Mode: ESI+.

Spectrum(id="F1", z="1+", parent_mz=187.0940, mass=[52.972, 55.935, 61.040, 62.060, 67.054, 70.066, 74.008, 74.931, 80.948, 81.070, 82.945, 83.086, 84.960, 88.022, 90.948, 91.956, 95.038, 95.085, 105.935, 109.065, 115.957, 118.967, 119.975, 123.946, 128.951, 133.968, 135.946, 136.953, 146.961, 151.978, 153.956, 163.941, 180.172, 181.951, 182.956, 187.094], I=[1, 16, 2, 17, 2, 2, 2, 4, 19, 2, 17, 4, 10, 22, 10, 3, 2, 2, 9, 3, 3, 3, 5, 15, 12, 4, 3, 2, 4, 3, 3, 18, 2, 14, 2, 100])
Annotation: Best ion formula, uncertain: C7H16NaO4+. This ion alone may not settle the call. Observed at 0.7 min.

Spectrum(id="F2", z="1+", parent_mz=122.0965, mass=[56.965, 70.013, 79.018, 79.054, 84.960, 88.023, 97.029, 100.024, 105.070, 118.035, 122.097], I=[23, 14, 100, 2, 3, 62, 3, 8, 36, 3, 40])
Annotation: Ion formula C8H12N+; adduct and structure open. A better scan would help confirm this. Some main peaks are unassigned, so the spectrum may be mixed. Observed at 0.7 min.

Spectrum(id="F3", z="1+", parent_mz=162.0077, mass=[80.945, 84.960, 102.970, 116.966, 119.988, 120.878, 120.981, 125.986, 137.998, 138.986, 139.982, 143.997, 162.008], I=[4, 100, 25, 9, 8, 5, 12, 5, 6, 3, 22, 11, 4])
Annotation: Likely inorganic or metal-containing ion. Observed at 0.7 min.

Spectrum(id="F4", z="1+", parent_mz=302.1957, mass=[62.060, 81.070, 84.081, 102.091, 103.095, 123.117, 128.107, 302.196], I=[6, 6, 3, 100, 2, 27, 4, 57], ion=["C2H8NO+", "C6H9+", "", "C5H12NO+", "", "C9H15+", "", "C15H28NO5+ (precursor)"])
Annotation: Tentatively CC1(C)CC(OC(=O)CCC(=O)O)CC(C)(C)N1CCO (C15H27NO5, [M+H]+). Observed at 0.7 min.
Candidates for C15H27NO5 [M+H]+, with the chance of each: CC1(C)CC(OC(=O)CCC(=O)O)CC(C)(C)N1CCO (66%); CC1(C)CC(O)CC(C)(C)N1CCOC(=O)CCC(=O)O (5%); CCON1C(C)(C)CC(OC(=O)CCC(=O)O)CC1(C)C (4%); CC(O)N1C(C)(C)CC(OC(=O)CCC(=O)O)CC1(C)C (3%); not listed (22%)

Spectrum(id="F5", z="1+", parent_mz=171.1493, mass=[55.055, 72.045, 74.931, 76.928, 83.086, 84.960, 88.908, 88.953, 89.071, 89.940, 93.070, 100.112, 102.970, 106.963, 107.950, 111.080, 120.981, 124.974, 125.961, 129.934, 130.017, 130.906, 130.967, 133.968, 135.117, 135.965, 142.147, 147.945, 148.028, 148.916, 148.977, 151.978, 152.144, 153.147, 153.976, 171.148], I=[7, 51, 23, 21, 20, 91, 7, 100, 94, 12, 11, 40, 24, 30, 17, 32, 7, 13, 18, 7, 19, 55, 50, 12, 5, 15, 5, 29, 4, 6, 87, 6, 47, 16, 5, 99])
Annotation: By mass alone: 100.112 C6H14N+, 89.071 C3H9N2O+, 83.086 C6H11+, 72.045 C3H6NO+, 55.055 C4H7+. Observed at 0.8 min.

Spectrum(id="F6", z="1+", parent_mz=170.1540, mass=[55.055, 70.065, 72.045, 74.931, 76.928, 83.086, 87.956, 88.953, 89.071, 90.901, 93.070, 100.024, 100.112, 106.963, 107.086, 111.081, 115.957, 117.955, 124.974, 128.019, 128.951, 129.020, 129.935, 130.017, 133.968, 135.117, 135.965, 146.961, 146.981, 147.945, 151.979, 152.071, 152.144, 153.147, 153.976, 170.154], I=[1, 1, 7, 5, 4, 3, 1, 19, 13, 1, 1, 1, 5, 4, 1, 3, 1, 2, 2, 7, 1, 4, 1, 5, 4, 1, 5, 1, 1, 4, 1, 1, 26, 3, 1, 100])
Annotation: C10H20NO+; most likely C10H19NO as [M+H]+. No structure assigned. Observed at 0.8 min.

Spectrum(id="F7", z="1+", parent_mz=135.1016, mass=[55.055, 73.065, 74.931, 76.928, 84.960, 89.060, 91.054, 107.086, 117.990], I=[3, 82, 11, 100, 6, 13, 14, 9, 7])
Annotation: Ion formula C6H15O3+; adduct and structure open. Some main peaks are unassigned, so the spectrum may be mixed. Observed at 0.8 min.

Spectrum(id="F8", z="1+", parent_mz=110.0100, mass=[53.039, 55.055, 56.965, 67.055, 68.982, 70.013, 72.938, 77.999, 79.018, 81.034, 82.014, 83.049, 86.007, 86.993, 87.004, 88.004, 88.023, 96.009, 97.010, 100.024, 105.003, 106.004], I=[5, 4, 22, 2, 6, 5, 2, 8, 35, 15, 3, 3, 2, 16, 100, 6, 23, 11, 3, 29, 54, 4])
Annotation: Likely magnesium adduct ion: MgC3H4NO2+. Observed at 0.8 min.

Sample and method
Source given for the study: environmental samples
Mass spectrometer: Q Exactive
Preparation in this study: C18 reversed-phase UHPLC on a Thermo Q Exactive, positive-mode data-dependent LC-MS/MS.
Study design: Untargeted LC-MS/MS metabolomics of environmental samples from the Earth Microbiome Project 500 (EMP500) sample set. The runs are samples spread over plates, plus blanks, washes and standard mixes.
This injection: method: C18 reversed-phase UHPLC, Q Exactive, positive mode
Title: EMP 500 Metabolomics
